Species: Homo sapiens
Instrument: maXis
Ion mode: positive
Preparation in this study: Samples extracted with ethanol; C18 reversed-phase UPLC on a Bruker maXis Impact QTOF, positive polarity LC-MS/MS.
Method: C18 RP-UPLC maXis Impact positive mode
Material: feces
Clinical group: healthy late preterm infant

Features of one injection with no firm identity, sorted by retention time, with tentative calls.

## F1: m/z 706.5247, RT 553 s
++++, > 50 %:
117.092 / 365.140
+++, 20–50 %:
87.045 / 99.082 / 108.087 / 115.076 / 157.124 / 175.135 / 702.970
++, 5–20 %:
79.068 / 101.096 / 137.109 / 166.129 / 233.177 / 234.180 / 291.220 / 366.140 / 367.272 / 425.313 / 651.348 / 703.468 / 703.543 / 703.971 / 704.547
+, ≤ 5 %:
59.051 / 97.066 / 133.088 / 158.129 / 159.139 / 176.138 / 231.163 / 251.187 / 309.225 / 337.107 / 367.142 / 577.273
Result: By mass alone: 157.124 C9H17O2+, 137.109 C8H13N2+, 117.092 C6H13O2+, 99.082 C6H11O+, 87.045 C4H7O2+.

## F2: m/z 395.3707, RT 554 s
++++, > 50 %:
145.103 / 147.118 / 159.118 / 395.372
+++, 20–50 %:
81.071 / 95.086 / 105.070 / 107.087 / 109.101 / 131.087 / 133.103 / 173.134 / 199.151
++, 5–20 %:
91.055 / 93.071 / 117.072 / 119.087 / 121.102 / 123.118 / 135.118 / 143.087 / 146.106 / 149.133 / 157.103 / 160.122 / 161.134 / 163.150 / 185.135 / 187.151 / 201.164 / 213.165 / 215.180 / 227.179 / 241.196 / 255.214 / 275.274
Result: Tentative composition C29H47+. Class: Steroids and steroid derivatives.
Ranked candidates: Ikshusterol, CCC(CCC(C)C1CCC2C3C(O)C=C4CC(O)CCC4(C)C3CCC12C)C(C)C as [M+H-2H2O]+, p=0.19; Stigmast-4-ene-3,6-diol, CCC(CCC(C)C1CCC2C3CC(O)C4=CC(O)CCC4(C)C3CCC12C)C(C)C as [M+H-2H2O]+, p=0.04; CCC(CCC(C)C1CCC2C3C=CC4=CC=CCC4(C)C3CCC12C)C(C)C as [M+H]+, p=0.04; other, p=0.73
Peaks: 395.372 C29H47+ (precursor); 275.274 C20H35+; 241.196 C18H25+; 227.179 C17H23+; 215.180 C16H23+; 213.165 C16H21+; 201.164 C15H21+; 173.134 C13H17+; 161.134 C12H17+; 159.118 C12H15+; 149.133 C11H17+; 147.118 C11H15+; 145.103 C11H13+; 143.087 C11H11+; 135.118 C10H15+; 133.103 C10H13+; 131.087 C10H11+; 123.118 C9H15+; 121.102 C9H13+; 119.087 C9H11+; 109.101 C8H13+; 107.087 C8H11+; 105.070 C8H9+; 95.086 C7H11+; 91.055 C7H7+; 81.071 C6H9+

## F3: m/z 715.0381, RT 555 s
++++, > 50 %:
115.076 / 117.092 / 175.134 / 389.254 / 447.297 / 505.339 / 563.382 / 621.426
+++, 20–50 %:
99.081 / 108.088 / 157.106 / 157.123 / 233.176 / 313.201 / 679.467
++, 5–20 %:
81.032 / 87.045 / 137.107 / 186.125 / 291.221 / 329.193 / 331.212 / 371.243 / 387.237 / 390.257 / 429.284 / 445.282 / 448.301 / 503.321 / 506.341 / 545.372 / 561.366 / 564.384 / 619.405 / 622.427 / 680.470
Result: By mass alone: 137.107 C8H13N2+, 117.092 C6H13O2+, 115.076 C6H11O2+, 87.045 C4H7O2+.

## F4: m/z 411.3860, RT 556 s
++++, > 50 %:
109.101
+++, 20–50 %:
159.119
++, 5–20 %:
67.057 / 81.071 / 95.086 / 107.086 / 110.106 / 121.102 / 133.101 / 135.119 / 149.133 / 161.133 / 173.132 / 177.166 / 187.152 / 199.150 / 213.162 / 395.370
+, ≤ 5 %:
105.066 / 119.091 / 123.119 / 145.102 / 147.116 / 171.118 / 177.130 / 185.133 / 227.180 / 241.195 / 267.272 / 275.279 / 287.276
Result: C26H51O3+; most likely C26H50O3 as [M+H]+. No structure assigned. This scan alone may not settle the call.
Peaks: 173.132 C13H17+; 161.133 C12H17+; 149.133 C11H17+; 133.101 C10H13+; 121.102 C9H13+; 109.101 C8H13+; 107.086 C8H11+; 95.086 C7H11+; 81.071 C6H9+

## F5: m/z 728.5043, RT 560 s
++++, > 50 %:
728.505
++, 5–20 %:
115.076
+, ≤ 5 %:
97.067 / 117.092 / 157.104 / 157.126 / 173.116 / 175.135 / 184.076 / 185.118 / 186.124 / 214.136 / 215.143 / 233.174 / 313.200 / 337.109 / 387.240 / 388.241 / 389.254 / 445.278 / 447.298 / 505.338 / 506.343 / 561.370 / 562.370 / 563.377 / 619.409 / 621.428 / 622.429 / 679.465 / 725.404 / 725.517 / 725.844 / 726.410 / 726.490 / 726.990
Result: By mass alone: 117.092 C6H13O2+, 115.076 C6H11O2+.

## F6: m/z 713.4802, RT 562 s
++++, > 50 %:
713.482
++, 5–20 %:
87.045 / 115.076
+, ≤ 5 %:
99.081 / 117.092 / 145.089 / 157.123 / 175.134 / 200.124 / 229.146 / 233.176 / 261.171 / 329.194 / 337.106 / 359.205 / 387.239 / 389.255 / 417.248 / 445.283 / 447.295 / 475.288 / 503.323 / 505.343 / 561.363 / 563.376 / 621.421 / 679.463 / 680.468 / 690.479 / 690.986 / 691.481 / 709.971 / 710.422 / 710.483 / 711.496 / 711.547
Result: By mass alone: 157.123 C9H17O2+, 117.092 C6H13O2+, 99.081 C6H11O+, 87.045 C4H7O2+.

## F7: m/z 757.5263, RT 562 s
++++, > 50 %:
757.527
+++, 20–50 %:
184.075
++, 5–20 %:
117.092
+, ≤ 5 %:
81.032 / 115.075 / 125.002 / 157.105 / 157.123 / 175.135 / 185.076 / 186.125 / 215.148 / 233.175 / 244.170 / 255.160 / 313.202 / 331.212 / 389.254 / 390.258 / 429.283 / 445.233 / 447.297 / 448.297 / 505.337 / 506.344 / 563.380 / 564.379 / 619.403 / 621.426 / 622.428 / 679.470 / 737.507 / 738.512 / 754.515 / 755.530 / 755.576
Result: Tentative composition C42H75N2NaO6P+. This ion alone may not settle the call.
Peaks: 757.527 C42H75N2NaO6P+ (precursor); 505.337 C23H51N2NaO6P+; 389.254 C17H39N2NaO4P+; 186.125 C11H17NNa+; 175.135 C9H19O3+; 157.123 C9H17O2+; 117.092 C6H13O2+

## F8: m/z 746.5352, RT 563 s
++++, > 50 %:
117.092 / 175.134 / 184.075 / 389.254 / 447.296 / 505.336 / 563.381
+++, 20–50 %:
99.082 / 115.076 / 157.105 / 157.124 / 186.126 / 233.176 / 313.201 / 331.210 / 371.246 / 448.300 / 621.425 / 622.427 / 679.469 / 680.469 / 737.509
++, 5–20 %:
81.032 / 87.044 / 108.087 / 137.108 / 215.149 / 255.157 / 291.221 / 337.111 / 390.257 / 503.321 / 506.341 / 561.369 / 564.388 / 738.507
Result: By mass alone: 157.124 C9H17O2+, 137.108 C8H13N2+, 115.076 C6H11O2+, 87.044 C4H7O2+.

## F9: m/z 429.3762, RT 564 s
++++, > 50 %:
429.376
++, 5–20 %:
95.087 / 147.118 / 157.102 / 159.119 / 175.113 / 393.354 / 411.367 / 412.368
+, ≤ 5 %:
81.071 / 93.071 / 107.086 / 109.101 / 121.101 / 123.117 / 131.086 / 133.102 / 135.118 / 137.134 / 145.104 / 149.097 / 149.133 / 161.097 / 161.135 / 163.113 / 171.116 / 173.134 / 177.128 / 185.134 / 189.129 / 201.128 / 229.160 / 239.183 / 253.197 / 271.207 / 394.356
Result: The ion is C29H49O2+. Class: Steroids and steroid derivatives.
Peaks: 429.376 C29H49O2+ (precursor); 393.354 C29H45+ (2 H2O lost); 271.207 C19H27O+; 229.160 C16H21O+; 201.128 C14H17O+; 189.129 C13H17O+; 177.128 C12H17O+; 175.113 C12H15O+; 173.134 C13H17+; 161.097 C11H13O+; 157.102 C12H13+; 149.133 C11H17+; 149.097 C10H13O+; 147.118 C11H15+; 137.134 C10H17+; 135.118 C10H15+; 133.102 C10H13+; 131.086 C10H11+; 123.117 C9H15+; 121.101 C9H13+; 109.101 C8H13+; 107.086 C8H11+; 95.087 C7H11+; 93.071 C7H9+; 81.071 C6H9+

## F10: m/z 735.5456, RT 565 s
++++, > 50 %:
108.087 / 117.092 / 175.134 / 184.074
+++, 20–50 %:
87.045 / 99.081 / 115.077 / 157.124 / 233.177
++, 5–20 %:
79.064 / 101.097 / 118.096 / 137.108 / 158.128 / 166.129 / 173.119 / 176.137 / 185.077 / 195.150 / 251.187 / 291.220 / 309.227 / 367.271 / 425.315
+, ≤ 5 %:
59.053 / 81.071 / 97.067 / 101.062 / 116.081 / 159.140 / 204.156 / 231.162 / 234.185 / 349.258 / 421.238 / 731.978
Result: Tentative composition C42H76N2O6P+. This scan alone may not settle the call.
Peaks: 425.315 C20H46N2O5P+; 367.271 C17H40N2O4P+; 184.074 C5H15NO4P+; 175.134 C9H19O3+; 173.119 C9H17O3+; 137.108 C8H13N2+; 117.092 C6H13O2+; 115.077 C6H11O2+; 101.097 C6H13O+; 99.081 C6H11O+; 87.045 C4H7O2+

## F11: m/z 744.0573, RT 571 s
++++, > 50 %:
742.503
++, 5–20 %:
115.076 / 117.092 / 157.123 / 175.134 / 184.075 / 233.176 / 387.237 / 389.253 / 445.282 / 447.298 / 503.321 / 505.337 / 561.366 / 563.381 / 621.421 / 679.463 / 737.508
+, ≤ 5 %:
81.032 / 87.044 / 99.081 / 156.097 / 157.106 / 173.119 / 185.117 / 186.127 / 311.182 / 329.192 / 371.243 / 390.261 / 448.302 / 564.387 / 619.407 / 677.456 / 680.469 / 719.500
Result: By mass alone: 117.092 C6H13O2+, 115.076 C6H11O2+.

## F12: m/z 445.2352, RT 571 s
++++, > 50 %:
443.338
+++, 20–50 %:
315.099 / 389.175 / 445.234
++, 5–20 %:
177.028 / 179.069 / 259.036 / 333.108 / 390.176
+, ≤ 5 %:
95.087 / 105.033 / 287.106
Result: Tentative composition C20H39NaO7P+. Much of the strong signal is not assigned to this ion.

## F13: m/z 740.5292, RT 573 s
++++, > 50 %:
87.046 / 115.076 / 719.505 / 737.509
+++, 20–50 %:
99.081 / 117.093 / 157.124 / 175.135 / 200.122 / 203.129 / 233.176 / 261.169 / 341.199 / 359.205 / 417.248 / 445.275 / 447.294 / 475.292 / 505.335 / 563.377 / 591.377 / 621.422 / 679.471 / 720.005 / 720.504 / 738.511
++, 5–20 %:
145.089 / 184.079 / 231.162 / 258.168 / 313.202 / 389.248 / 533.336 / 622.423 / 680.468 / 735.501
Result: By mass alone: 115.076 C6H11O2+, 99.081 C6H11O+.

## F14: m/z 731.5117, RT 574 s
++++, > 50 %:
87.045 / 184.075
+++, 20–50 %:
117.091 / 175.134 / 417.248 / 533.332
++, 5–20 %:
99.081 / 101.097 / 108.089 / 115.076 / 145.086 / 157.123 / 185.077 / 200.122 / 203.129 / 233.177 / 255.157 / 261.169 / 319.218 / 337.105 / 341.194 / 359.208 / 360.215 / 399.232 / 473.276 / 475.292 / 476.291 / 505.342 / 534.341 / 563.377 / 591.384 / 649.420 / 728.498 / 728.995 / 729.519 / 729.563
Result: By mass alone: 157.123 C9H17O2+, 101.097 C6H13O+, 99.081 C6H11O+, 87.045 C4H7O2+.

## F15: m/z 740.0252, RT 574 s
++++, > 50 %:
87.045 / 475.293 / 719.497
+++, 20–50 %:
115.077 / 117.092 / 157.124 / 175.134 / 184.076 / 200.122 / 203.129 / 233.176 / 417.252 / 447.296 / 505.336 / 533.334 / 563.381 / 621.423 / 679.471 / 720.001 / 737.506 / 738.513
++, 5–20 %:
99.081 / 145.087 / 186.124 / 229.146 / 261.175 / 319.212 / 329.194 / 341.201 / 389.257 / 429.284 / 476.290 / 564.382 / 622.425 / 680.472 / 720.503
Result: By mass alone: 145.087 C7H13O3+, 99.081 C6H11O+, 87.045 C4H7O2+.
